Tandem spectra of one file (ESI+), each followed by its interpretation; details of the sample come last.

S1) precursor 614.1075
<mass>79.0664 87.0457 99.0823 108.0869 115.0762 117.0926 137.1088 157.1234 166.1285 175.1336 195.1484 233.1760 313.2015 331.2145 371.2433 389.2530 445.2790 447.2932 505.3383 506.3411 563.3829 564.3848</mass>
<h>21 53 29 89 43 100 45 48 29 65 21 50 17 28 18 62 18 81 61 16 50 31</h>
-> Small ions: 137.1088 C8H13N2+, 87.0457 C4H7O2+. tR 10.5 min.

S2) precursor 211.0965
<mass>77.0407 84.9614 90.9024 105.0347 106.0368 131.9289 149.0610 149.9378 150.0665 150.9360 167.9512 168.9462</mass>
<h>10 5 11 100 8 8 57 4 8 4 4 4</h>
<ann>"C6H5+ phenyl" "" "" "C7H5O+ benzoyl" "" "" "C9H9O2+ (piece *CCOC(=O)c1ccccc1)" "" "" "" "" ""</ann>
-> Likely 2-(2-Hydroxyethoxy)ethyl benzoate, O=C(OCCOCCO)c1ccccc1 (C11H14O4, [M+H]+). Likely class: Benzene and substituted derivatives. This scan alone may not settle the call. tR 12.5 min.
Ranked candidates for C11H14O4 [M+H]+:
- 2-(2-Hydroxyethoxy)ethyl benzoate, O=C(OCCOCCO)c1ccccc1: 0.71
- other: 0.29

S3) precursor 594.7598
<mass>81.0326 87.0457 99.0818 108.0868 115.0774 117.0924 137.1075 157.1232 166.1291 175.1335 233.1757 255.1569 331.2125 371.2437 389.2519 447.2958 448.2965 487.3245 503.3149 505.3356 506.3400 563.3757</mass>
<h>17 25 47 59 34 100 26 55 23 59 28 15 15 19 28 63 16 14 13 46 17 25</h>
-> Small ions: 115.0774 C6H11O2+, 87.0457 C4H7O2+. tR 10.3 min.

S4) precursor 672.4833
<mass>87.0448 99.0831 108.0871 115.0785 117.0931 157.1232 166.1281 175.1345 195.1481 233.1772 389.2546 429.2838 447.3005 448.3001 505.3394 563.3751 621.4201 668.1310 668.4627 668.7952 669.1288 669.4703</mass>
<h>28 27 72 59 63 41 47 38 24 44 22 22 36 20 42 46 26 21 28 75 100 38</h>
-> Small ions: 117.0931 C6H13O2+, 87.0448 C4H7O2+. tR 11.2 min.

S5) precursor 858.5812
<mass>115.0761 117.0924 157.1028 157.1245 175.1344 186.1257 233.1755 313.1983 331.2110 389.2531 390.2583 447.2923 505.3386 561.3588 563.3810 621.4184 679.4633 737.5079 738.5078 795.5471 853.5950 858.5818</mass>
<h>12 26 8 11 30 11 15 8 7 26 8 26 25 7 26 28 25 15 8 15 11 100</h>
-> Small ions: 157.1245 C9H17O2+. tR 10.2 min.

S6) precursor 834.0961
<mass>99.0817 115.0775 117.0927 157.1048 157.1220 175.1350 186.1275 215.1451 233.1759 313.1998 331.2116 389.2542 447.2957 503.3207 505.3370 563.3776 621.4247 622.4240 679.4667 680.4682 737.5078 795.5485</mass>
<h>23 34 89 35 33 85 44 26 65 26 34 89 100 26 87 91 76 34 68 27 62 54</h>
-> Small ions: 115.0775 C6H11O2+. tR 9.8 min.

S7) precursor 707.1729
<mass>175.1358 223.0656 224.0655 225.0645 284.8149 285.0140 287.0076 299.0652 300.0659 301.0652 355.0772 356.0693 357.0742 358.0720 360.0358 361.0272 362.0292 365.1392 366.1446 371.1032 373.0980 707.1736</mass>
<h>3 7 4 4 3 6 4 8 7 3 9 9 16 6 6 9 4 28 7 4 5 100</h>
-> Ranked ion formulas (unconfirmed): C22H35N4O22+, score 0.09. tR 9.5 min.

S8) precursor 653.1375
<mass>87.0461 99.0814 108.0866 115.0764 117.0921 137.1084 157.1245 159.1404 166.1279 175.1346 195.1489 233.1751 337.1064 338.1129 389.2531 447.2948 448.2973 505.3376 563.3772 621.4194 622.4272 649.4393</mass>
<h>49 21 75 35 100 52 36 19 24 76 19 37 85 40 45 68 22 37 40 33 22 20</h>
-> Small ions: 159.1404 C9H19O2+, 157.1245 C9H17O2+, 137.1084 C8H13N2+, 87.0461 C4H7O2+. tR 10.9 min.

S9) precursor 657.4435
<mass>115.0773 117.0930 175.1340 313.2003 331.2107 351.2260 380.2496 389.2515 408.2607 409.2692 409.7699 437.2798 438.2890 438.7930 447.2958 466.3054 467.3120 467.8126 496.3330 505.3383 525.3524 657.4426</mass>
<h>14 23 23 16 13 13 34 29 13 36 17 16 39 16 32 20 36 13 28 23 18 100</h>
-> Small ions: 117.0930 C6H13O2+, 115.0773 C6H11O2+. tR 10.8 min.

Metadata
Mass spectrometer: maXis
Study design: Test of swab sampling for the International Space Station project. Swabs were loaded at different dose levels and compared with transfer controls, plate blanks and pooled QC samples.
This injection: material: swab
Study: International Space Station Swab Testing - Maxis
Tags: International Space Station, ISS, Swabs, Test
MassIVE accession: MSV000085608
